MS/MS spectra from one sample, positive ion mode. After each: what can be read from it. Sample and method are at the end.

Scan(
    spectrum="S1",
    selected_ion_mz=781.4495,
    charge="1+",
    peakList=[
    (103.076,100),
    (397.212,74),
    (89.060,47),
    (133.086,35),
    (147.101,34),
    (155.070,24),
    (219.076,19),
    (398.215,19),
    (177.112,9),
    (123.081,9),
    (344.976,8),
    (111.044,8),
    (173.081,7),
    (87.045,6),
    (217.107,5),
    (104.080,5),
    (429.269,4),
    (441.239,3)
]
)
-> Best ion formula, uncertain: C38H69O16+. Retention time: 6.1 min.
Annotated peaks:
m/z 87.045 C4H7O2+
m/z 89.060 C4H9O2+
m/z 103.076 C5H11O2+
m/z 111.044 C6H7O2+
m/z 123.081 C8H11O+
m/z 147.101 C7H15O3+
m/z 173.081 C8H13O4+
m/z 177.112 C8H17O4+
m/z 217.107 C10H17O5+
m/z 397.212 C17H33O10+

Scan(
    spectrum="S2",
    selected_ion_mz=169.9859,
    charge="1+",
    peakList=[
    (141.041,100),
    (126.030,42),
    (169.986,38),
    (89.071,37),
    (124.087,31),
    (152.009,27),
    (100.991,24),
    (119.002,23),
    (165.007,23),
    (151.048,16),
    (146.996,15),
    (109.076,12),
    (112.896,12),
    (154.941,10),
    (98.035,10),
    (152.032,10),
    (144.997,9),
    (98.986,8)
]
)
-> Unassigned. Retention time: 0.4 min.

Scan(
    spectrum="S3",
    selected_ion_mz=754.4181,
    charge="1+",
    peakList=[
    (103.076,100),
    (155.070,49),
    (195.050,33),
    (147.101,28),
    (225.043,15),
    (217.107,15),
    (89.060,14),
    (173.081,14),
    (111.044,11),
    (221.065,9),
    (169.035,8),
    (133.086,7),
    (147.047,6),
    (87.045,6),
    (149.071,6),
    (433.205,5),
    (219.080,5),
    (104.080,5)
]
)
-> Tentative formulas, best first: C42H60NO11+, score 0.18; C39H64NO11S+, score 0.12. Fragments with one fitting formula: 89.060 C4H9O2+, 87.045 C4H7O2+. Retention time: 5.9 min.

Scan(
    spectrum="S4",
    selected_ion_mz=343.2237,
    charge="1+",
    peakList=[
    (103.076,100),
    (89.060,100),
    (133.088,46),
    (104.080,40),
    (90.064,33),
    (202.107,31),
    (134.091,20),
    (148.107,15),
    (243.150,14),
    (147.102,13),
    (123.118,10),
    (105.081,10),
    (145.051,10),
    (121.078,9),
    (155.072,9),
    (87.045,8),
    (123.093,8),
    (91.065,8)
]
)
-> Tentatively COCCOCCOCCOCCOCCOCCOCCO (C15H32O8, [M+H]+). Likely class: Organooxygen compounds. The selected precursor is its M+2 isotope peak. Retention time: 2.3 min.

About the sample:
Organism or sample type: Homo sapiens
Acquired on: Q Exactive
Preparation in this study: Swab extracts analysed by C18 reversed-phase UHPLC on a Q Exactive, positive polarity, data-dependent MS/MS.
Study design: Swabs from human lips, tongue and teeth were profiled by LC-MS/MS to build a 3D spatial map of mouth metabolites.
Method: C18 RP-UHPLC, Q Exactive, positive mode
Material: mouth swab
Study: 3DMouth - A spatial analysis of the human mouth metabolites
